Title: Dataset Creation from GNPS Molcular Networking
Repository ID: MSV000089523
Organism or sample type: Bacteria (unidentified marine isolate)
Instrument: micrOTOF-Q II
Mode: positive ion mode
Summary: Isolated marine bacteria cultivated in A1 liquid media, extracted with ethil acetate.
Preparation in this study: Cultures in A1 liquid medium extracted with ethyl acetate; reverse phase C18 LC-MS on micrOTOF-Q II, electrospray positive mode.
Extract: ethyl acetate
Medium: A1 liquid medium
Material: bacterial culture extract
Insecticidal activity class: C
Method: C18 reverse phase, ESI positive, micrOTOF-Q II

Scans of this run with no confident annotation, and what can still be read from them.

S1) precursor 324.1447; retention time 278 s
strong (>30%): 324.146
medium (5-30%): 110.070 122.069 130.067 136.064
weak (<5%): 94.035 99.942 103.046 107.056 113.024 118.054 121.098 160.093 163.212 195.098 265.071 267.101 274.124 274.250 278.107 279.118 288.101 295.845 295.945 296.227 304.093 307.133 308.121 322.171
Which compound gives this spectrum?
Neutral losses: C3H9N to 265.071. Fragments with one fitting formula: 113.024 C5H5O3+. No confident formula. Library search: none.

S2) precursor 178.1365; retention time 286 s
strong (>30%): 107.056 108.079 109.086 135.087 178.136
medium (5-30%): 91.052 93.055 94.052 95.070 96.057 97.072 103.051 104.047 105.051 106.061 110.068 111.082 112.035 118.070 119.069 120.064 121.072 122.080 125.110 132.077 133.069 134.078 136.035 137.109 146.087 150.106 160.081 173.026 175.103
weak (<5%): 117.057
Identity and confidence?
No confident formula. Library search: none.

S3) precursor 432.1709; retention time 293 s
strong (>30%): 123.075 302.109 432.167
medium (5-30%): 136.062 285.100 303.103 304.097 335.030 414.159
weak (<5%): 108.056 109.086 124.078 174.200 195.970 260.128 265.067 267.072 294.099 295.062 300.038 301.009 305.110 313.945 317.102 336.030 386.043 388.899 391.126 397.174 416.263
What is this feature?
Neutral losses: H2O to 414.159. No confident formula. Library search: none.

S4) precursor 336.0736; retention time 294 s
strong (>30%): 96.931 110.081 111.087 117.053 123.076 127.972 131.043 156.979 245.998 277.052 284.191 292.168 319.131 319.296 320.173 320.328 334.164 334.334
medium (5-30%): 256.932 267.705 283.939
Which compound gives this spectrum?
Ion formula probably C11H15N5NaO4S+. Another ion of the same compound would help confirm this. Much of the strong signal is not assigned to this ion.

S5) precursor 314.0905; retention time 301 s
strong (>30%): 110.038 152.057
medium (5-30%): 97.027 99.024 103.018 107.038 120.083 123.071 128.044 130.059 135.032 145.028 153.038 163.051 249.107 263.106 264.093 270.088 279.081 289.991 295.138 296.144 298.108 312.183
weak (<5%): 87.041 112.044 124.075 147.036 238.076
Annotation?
C11H16N5O4S+; most likely C11H15N5O4S as [M+H]+. No structure assigned. This scan alone may not settle the call. Confidence 0.70.
Ranked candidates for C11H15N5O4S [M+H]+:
CSCC1OC(n2cnc3c(=O)[nH]c(N)nc32)C(O)C1O 0.24
CSCC1OC(n2c(=O)[nH]c3c(N)ncnc32)C(O)C1O 0.05
CSC1C(O)C(CO)OC1n1cnc2c(=O)[nH]c(N)nc21 0.03
not listed 0.68

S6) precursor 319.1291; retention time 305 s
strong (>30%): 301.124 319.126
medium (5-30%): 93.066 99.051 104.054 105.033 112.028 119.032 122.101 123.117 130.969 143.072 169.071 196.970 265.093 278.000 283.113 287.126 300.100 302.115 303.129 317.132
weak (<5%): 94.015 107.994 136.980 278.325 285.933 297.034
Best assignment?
Neutral losses: 3 H2O to 265.093. Fragments with one fitting formula: 123.117 C9H15+. No confident formula. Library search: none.

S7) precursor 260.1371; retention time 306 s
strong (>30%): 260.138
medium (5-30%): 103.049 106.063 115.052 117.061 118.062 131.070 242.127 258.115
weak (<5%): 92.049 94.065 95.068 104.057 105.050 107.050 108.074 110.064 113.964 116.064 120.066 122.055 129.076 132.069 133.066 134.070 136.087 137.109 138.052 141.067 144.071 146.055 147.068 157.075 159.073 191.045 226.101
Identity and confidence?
Neutral losses: H2O to 242.127. No confident formula. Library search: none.

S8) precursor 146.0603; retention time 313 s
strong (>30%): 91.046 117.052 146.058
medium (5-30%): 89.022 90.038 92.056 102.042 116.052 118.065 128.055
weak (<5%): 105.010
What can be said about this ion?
Neutral losses: CO to 118.065. Ion formula probably C9H8NO+. Much of the strong signal is not assigned to this ion.

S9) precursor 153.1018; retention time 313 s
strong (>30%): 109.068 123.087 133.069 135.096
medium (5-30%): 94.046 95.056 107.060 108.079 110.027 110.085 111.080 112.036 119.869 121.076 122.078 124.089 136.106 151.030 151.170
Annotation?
Neutral losses: CH3NO to 108.079, C2H6O to 107.060. Assigned ions: 121.076 C7H9N2+, 111.080 C7H11O+, 108.079 C7H10N+, 107.060 C6H7N2+. Ion formula probably C8H13N2O+. Much of the strong signal is not assigned to this ion.

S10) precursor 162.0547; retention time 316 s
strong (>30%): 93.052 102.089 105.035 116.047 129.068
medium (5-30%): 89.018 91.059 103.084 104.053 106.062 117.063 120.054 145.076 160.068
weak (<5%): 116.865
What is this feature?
No confident formula. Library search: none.

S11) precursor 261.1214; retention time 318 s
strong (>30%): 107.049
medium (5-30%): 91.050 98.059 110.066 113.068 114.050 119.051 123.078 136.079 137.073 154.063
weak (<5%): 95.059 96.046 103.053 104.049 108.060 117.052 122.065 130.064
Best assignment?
[M+H]+ of C14H16N2O3; a weak lead is cyclo(tyrosyl-prolyl), O=C1NC(Cc2ccc(O)cc2)C(=O)N2CCCC12 or something close to it. This scan alone may not settle the call. Confidence 0.65.
Ranked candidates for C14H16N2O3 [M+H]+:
cyclo(tyrosyl-prolyl), O=C1NC(Cc2ccc(O)cc2)C(=O)N2CCCC12 0.65
O=C1NC2CCCN(C2=O)C1Cc1ccc(O)cc1 0.03
not listed 0.32

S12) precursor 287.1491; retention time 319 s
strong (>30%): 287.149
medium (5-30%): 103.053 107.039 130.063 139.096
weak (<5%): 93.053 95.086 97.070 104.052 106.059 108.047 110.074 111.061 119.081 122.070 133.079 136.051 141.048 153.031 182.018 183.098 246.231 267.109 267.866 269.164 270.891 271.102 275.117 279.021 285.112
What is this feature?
Fragments with one fitting formula: 95.086 C7H11+, 93.053 C3H9O3+. No confident formula. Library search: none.

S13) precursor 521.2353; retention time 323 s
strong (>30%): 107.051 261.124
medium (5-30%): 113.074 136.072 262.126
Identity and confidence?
Composition C28H33N4O6+; not identified further. This scan alone may not settle the call. Confidence 0.96.

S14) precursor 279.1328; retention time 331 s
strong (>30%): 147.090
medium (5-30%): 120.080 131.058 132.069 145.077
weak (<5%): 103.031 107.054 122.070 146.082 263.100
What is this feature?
Neutral losses: C5H8O4 to 147.090. Likely alpha-ribazole, Cc1cc2ncn(C3OC(CO)C(O)C3O)c2cc1C (C14H18N2O4, [M+H]+). Likely class: Nucleoside and nucleotide analogues. Confidence 0.80.
Ranked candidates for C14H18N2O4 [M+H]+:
alpha-ribazole, Cc1cc2ncn(C3OC(CO)C(O)C3O)c2cc1C 0.80
not listed 0.20

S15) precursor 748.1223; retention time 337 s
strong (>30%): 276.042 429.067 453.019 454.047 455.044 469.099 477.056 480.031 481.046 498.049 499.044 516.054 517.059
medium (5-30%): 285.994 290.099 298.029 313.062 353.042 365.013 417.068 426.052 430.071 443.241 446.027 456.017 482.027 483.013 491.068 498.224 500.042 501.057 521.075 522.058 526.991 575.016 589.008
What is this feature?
Ranked ion formulas (unconfirmed): C28H30NO23+ 0.09. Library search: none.

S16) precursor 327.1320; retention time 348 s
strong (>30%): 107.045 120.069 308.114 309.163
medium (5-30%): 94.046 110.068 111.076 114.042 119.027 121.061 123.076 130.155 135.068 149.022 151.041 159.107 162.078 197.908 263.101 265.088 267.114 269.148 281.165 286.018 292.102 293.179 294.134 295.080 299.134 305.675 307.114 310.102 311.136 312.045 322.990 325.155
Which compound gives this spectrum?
Neutral losses: NH3 to 310.102, CO to 299.134. No confident formula. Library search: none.
